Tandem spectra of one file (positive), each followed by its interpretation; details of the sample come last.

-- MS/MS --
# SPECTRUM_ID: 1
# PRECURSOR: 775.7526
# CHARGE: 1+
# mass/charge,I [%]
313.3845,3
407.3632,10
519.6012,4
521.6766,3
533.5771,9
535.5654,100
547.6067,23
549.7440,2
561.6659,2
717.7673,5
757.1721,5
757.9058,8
Ion formula probably C51H99O4+. Another ion of the same compound would help confirm this. It comes off at 1759 s.

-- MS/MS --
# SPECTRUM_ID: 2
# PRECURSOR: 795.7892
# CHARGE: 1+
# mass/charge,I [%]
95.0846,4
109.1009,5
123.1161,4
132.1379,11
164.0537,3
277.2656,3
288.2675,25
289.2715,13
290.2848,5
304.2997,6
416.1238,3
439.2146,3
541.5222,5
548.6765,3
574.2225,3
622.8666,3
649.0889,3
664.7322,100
Ion formula probably C50H103N2O4+. Another ion of the same compound would help confirm this. It comes off at 1760 s.
Annotated peaks: 95.0846 = C7H11+; 109.1009 = C8H13+; 123.1161 = C9H15+; 132.1379 = C7H18NO+; 288.2675 = C20H34N+; 290.2848 = C20H36N+; 304.2997 = C21H38N+; 664.7322 = C45H94NO+

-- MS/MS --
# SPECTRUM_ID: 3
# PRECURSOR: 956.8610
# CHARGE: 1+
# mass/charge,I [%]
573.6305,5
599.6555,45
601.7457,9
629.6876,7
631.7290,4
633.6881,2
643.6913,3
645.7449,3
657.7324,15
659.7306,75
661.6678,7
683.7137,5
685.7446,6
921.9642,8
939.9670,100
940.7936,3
Ion formula probably C61H114NO6+. It comes off at 1753 s.

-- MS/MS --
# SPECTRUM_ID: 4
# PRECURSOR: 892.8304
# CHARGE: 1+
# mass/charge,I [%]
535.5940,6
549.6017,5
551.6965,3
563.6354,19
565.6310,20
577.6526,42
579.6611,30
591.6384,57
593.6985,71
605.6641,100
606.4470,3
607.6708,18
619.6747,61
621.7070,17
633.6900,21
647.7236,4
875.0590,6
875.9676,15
Ion formula probably C56H110NO6+. It comes off at 1758 s.

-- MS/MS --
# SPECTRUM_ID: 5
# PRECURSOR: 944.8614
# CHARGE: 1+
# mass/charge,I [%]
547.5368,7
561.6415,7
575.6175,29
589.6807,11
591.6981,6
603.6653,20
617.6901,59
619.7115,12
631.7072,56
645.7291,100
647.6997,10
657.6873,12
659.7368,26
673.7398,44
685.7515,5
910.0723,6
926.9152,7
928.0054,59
Ion formula probably C60H114NO6+. It comes off at 1760 s.

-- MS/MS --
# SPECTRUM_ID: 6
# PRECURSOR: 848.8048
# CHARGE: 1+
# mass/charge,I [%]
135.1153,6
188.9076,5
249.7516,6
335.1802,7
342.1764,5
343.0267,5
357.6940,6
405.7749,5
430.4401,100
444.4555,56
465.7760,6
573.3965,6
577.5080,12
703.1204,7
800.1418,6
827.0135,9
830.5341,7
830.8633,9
Ion formula probably C54H106NO5+. It comes off at 1751 s.
Annotated peaks: 430.4401 = C30H56N+; 444.4555 = C31H58N+

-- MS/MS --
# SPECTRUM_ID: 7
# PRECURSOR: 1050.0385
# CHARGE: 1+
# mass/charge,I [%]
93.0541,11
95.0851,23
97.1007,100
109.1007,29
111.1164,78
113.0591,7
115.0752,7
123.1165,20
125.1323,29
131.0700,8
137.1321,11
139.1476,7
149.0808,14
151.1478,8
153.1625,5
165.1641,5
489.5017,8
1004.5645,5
By mass alone: 165.1641 C12H21+, 151.1478 C11H19+, 139.1476 C10H19+, 137.1321 C10H17+, 131.0700 C6H11O3+, 125.1323 C9H17+, 123.1165 C9H15+, 115.0752 C6H11O2+, 111.1164 C8H15+, 109.1007 C8H13+, 97.1007 C7H13+, 95.0851 C7H11+, 93.0541 C3H9O3+. Formula: undetermined. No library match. It comes off at 1755 s.

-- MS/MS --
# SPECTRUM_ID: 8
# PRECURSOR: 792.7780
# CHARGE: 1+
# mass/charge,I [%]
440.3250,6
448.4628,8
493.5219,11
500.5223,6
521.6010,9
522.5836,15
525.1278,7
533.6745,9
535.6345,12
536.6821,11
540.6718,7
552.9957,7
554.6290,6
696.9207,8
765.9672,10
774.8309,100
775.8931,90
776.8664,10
Ion formula probably C51H102NO4+. A better scan would help confirm this. It comes off at 1757 s.

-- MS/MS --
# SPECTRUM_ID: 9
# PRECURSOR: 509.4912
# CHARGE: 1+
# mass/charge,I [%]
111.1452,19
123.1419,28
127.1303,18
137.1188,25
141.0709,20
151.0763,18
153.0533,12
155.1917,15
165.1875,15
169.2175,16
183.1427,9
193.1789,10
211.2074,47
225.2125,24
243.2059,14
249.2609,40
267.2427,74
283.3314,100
Ion formula probably C33H65O3+. A better scan would help confirm this. Much of the strong signal is not assigned to this ion. It comes off at 1756 s.

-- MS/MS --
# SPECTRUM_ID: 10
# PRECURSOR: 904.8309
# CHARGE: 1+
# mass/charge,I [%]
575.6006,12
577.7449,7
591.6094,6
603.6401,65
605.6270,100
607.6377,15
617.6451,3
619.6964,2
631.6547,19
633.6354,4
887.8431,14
Composition C57H110NO6+; not identified further. It comes off at 1752 s.

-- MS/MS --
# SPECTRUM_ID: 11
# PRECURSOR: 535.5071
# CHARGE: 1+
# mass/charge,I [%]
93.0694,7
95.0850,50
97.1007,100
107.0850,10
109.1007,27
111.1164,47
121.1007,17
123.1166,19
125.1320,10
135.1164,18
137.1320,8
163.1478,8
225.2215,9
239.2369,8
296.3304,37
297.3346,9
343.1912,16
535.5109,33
Formula candidates: C35H67O3+ (score 0.74, explains 81%). If C35H67O3+: peaks explained: 239.2369 C16H31O+, 225.2215 C15H29O+, 163.1478 C12H19+, 137.1320 C10H17+, 135.1164 C10H15+, 125.1320 C9H17+, 123.1166 C9H15+, 121.1007 C9H13+, 111.1164 C8H15+, 109.1007 C8H13+, 107.0850 C8H11+, 97.1007 C7H13+, 95.0850 C7H11+, 93.0694 C7H9+. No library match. It comes off at 1758 s.

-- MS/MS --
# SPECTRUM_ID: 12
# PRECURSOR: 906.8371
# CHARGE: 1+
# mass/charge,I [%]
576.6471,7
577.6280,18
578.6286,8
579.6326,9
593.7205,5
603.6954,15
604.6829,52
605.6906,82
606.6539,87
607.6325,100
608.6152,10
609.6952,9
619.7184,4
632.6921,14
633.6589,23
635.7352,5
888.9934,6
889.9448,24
Ion formula probably C57H110NO6+. What was isolated is the M+2 isotope of that ion. It comes off at 1750 s.

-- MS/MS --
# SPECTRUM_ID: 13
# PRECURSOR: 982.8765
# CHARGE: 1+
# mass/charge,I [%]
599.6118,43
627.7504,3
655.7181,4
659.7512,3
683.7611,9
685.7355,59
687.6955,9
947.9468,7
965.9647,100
Ion formula probably C63H116NO6+. It comes off at 1754 s.

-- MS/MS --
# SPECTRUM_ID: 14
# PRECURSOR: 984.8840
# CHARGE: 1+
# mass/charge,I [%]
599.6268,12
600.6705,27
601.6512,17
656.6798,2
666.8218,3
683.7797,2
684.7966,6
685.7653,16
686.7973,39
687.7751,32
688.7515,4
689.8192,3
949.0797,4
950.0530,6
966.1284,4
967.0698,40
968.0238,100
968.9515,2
Ion formula probably C63H116NO6+. What was isolated is the M+2 isotope of that ion. It comes off at 1750 s.

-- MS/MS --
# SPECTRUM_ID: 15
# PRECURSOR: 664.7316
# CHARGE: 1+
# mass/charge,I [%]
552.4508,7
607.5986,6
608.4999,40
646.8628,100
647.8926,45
Likely inorganic or metal-containing ion. A better scan would help confirm this. It comes off at 1752 s.

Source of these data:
Source given for the study: soil microbial community
MS platform: LTQ Orbitrap Velos Pro
Material: arid grassland soil
Treatment: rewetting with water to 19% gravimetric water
Time: 20 min after wet-up
Method: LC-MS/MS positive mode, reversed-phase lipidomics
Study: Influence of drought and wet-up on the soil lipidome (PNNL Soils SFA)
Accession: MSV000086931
